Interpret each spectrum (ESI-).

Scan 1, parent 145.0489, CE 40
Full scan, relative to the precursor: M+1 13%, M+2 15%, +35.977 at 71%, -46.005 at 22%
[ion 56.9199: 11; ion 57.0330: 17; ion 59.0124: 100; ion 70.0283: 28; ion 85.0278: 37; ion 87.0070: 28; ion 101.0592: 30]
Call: Losses from the precursor: CO2 to 101.0592, C2H4O2 to 85.0278. No confident formula. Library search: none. RT = 3.7 min

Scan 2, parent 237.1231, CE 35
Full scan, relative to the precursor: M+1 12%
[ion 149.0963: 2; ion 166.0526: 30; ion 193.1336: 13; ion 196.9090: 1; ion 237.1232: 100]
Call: Tentative composition C12H17N2O3-. RT = 3.7 min

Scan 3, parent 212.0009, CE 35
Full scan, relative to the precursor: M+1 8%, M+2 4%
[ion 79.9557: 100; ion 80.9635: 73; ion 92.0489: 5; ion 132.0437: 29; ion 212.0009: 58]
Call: Ion formula C8H6NO4S-; adduct and structure open. A better scan would help confirm this. Much of the strong signal is not assigned to this ion. RT = 3.8 min

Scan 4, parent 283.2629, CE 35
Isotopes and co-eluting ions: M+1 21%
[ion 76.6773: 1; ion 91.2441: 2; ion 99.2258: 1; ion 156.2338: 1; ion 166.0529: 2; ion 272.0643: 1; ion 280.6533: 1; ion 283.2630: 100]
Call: Ion formula C18H35O2-; adduct and structure open. A better scan would help confirm this. RT = 3.8 min

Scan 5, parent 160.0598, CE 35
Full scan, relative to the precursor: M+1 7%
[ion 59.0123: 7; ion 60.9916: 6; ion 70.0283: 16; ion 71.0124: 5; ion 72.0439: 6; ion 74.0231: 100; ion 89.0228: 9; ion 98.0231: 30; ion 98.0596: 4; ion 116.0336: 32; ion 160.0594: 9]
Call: Ion formula C6H10NO4-; adduct and structure open. Much of the strong signal is not assigned to this ion. RT = 3.8 min

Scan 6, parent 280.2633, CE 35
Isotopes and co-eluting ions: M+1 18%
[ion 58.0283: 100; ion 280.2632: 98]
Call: Ion formula C18H34NO-; adduct and structure open. RT = 3.9 min

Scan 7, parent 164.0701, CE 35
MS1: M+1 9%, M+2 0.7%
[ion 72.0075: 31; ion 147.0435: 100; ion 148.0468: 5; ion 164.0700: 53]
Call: Ion formula C9H10NO2-; adduct and structure open. A better scan would help confirm this. RT = 3.9 min

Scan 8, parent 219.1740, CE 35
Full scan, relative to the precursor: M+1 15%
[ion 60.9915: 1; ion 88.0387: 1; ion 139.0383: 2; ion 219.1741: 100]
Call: Tentative composition C15H23O-. A better scan would help confirm this. RT = 3.9 min

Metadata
Sample origin: Mus musculus
MS platform: Thermo Q Exactive Orbitrap
Sample: genotype: Akita diabetic dam; material: maternal serum; treatment: 13C-glucose infusion of dam for 3 hours; health: diabetic pregnancy (hyperglycemic); time: embryonic day 15; chromatography: HILIC; SeQuant ZIC-HILIC (150 x 2.1mm,5um)
Project: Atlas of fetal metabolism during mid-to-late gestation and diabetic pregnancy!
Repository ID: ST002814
